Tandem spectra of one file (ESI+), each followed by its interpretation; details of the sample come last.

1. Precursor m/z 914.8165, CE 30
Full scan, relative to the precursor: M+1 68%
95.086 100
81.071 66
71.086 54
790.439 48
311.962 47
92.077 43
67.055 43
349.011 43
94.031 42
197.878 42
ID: Likely formula C58H104O6 ([M+NH4]+, ion C58H108NO6+). Eluted at 11.9 min.

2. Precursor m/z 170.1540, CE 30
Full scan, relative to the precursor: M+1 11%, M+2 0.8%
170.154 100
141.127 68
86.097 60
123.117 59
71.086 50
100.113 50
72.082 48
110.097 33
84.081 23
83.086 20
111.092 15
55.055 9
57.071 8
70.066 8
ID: Likely formula C10H19NO ([M+H]+, ion C10H20NO+). Estimated probability 0.84. Eluted at 12.8 min.
Annotated peaks: 170.154 C10H20NO+ precursor; 141.127 C9H17O+ (CH3N lost); 123.117 C9H15+ (CH5NO lost); 110.097 C7H12N+ (C3H8O lost); 100.113 C6H14N+ (C4H6O lost); 86.097 C5H12N+ (C5H8O lost); 84.081 C5H10N+ (C5H10O lost); 83.086 C6H11+ (C4H9NO lost); 72.082 C4H10N+ (C6H10O lost); 71.086 C5H11+ (C5H9NO lost); 70.066 C4H8N+; 57.071 C4H9+; 55.055 C4H7+

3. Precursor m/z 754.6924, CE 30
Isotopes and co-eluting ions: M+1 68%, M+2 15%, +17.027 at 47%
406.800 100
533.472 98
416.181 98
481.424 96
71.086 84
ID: Best ion formula, uncertain: C46H92NO6+. Some main peaks are unassigned, so the spectrum may be mixed. Eluted at 11.6 min.

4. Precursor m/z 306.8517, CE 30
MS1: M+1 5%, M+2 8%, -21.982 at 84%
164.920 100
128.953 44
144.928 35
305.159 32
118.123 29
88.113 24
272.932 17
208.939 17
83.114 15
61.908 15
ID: Likely inorganic or metal-containing ion. Estimated probability 0.65. Eluted at 13.6 min.

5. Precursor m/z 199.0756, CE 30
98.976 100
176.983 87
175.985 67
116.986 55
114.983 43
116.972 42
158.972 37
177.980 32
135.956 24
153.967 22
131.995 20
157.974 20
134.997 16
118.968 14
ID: No formula scored well. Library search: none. The spectrum may be mixed. Eluted at 14.9 min.

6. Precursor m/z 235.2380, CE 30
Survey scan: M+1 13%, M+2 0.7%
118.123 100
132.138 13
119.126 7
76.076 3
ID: Best ion formula, uncertain: C12H31N2O2+. The call may need more than this one scan. Estimated probability 0.67. Eluted at 13.5 min.
Annotated peaks: 132.138 C7H18NO+; 118.123 C6H16NO+

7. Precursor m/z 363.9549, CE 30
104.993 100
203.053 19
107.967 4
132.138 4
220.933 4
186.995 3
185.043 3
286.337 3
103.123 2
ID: Reads as salt cluster ion (C6H11NO8PNa3K+). Estimated probability 0.96. Eluted at 13.5 min.

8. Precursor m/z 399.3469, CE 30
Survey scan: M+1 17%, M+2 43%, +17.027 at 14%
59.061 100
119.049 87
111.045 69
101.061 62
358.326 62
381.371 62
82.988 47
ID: Best ion formula, uncertain: C24H47O4+. A better scan would help confirm this. Some main peaks are unassigned, so the spectrum may be mixed. Eluted at 12.4 min.

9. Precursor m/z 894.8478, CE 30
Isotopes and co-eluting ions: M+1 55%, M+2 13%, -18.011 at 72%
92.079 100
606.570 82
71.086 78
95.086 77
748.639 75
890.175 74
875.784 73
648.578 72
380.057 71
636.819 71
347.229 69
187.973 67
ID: Best ion formula, uncertain: C56H112NO6+. Some main peaks are unassigned, so the spectrum may be mixed. Eluted at 12.2 min.

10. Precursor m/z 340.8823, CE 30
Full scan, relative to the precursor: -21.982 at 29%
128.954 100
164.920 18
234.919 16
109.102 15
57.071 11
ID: Likely inorganic or metal-containing ion. Estimated probability 0.65. Eluted at 13.6 min.

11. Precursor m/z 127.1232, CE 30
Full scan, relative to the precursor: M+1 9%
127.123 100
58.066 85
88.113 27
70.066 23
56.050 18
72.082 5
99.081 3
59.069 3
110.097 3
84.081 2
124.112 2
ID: Likely formula C7H14N2 ([M+H]+, ion C7H15N2+). Estimated probability 0.71. Eluted at 13.5 min.
Annotated peaks: 127.123 C7H15N2+ precursor; 88.113 C5H14N+ (C2HN lost); 72.082 C4H10N+ (C3H5N lost); 70.066 C4H8N+ (C3H7N lost); 58.066 C3H8N+ (C4H7N lost); 56.050 C3H6N+ (C4H9N lost)

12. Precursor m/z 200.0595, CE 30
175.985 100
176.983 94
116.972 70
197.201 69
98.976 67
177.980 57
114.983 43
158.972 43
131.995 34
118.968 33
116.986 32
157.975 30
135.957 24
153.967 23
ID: No formula scored well. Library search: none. The spectrum may be mixed. Eluted at 13.5 min.

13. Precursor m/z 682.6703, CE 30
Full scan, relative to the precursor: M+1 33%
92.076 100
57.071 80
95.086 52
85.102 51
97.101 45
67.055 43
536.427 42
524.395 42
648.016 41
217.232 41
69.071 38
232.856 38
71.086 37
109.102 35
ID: Best ion formula, uncertain: C43H88NO4+. Estimated probability 0.54. Eluted at 11.8 min.
Annotated peaks: 109.102 C8H13+; 97.101 C7H13+; 95.086 C7H11+; 85.102 C6H13+; 71.086 C5H11+; 69.071 C5H9+; 67.055 C5H7+; 57.071 C4H9+

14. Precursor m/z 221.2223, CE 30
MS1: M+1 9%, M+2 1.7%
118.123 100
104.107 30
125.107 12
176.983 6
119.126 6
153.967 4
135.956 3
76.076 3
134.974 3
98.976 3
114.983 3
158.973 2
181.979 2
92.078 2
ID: Low-mass fragments fit 118.123 C6H16NO+, 104.107 C5H14NO+. Often a marker: 104.107 (choline); isomers are possible. No formula scored well. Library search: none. Eluted at 11.9 min.

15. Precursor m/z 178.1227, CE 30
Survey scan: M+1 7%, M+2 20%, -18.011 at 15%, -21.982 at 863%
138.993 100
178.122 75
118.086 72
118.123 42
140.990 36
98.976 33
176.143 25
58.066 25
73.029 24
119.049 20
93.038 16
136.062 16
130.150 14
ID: Best ion formula, uncertain: C11H16NO+. The call may need more than this one scan. Some main peaks are unassigned, so the spectrum may be mixed. Eluted at 14.0 min.

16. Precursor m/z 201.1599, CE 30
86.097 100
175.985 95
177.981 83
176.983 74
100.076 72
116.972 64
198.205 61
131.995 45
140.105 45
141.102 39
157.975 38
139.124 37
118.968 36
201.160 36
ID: Best ion formula, uncertain: C10H21N2O2+. Some main peaks are unassigned, so the spectrum may be mixed. The spectrum may be mixed. Eluted at 13.6 min.

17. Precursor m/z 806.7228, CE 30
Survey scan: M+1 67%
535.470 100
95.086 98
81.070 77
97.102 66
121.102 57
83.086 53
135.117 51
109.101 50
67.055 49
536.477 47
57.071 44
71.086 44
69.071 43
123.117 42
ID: Ion formula C50H96NO6+; adduct and structure open. Estimated probability 0.99. Eluted at 11.6 min.
Annotated peaks: 135.117 C10H15+; 123.117 C9H15+; 121.102 C9H13+; 109.101 C8H13+; 97.102 C7H13+; 95.086 C7H11+; 83.086 C6H11+; 81.070 C6H9+; 71.086 C5H11+; 69.071 C5H9+; 67.055 C5H7+; 57.071 C4H9+

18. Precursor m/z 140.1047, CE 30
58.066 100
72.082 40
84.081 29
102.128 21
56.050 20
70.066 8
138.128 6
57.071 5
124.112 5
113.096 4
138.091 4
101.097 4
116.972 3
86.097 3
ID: Best ion formula, uncertain: C6H15NNaO+. Estimated probability 0.79. The spectrum may be mixed. Eluted at 15.0 min.
Annotated peaks: 84.081 C5H10N+ (CH5NaO lost); 72.082 C4H10N+ (C2H5NaO lost); 70.066 C4H8N+ (C2H7NaO lost); 58.066 C3H8N+ (C3H7NaO lost); 57.071 C4H9+ (C2H6NNaO lost); 56.050 C3H6N+ (C3H9NaO lost)
Structure candidates for C6H15NO [M+Na]+, most likely first: N,N-Diethylethanolamine, CCN(CC)CCO: 10%; none of these: 90%

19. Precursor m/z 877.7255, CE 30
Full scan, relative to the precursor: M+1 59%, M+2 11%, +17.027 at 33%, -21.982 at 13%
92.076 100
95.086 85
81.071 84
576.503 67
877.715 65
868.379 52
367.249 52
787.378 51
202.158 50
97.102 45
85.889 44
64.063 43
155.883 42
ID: Ion formula C55H98NaO6+; adduct and structure open. Another ion of the same compound would help confirm this. Eluted at 11.7 min.

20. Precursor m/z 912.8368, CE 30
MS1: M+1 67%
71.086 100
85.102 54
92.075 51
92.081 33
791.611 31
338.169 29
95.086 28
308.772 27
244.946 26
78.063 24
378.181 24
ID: Best ion formula, uncertain: C59H110NO5+. Another ion of the same compound would help confirm this. Eluted at 12.1 min.

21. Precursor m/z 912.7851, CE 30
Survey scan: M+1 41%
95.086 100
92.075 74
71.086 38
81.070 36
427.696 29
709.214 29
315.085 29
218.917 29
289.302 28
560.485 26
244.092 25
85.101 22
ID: Low-mass fragments fit 95.086 C7H11+, 85.101 C6H13+, 81.070 C6H9+. No formula scored well. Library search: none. Eluted at 11.6 min.

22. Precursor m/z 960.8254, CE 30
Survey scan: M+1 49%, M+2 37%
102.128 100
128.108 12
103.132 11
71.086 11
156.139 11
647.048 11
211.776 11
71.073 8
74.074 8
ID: Low-mass fragments fit 128.108 C7H14NO+, 102.128 C6H16N+. No formula scored well. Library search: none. Eluted at 11.9 min.

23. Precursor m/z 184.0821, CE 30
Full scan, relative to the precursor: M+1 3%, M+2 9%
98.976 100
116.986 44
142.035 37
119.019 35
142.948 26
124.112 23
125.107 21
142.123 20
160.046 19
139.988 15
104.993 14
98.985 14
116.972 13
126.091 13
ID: Precursor loses C3H6 to 142.035. No formula scored well. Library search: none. Eluted at 15.0 min.

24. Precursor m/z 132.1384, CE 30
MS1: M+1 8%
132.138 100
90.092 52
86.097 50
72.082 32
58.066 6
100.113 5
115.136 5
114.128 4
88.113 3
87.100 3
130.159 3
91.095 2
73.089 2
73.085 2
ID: Likely formula C7H17NO ([M+H]+, ion C7H18NO+). Estimated probability 0.79. Eluted at 13.6 min.
Annotated peaks: 132.138 C7H18NO+ precursor; 114.128 C7H16N+ (H2O lost); 100.113 C6H14N+ (CH4O lost); 90.092 C4H12NO+ (C3H6 lost); 88.113 C5H14N+ (C2H4O lost); 86.097 C5H12N+ (C2H6O lost); 72.082 C4H10N+ (C3H8O lost); 58.066 C3H8N+ (C4H10O lost)
Structure candidates for C7H17NO [M+H]+, most likely first: N-methyl-N-propylpropan-1-amine oxide, CCC[N+](C)([O-])CCC (in silico): 13%; none of these: 87%

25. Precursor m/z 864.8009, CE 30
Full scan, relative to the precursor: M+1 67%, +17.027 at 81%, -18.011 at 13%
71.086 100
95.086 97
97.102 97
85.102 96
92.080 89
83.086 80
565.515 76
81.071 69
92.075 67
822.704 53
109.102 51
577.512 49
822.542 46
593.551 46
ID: Best ion formula, uncertain: C54H106NO6+. Eluted at 12.0 min.
Annotated peaks: 593.551 C38H73O4+; 109.102 C8H13+; 97.102 C7H13+; 95.086 C7H11+; 85.102 C6H13+; 83.086 C6H11+; 81.071 C6H9+; 71.086 C5H11+

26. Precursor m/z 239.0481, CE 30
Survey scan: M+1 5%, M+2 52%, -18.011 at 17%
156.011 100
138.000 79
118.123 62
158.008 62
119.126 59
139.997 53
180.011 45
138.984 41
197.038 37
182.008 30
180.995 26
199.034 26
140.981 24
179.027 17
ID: Precursor loses C2H2O to 197.038, C2H4O2 to 179.027. No formula scored well. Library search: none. Eluted at 13.4 min.

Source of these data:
Sample origin: Homo sapiens
Mass spectrometer: Thermo Q Exactive Orbitrap
Material: cultured cells
Genotype: IFITM3 overexpression
Strain: K562
Run details: chromatography: Reversed phase; ACQUITY UPLC HSS T3 (150 x 2.1mm,1.8um); group: K562 Oe-IFITM3
Data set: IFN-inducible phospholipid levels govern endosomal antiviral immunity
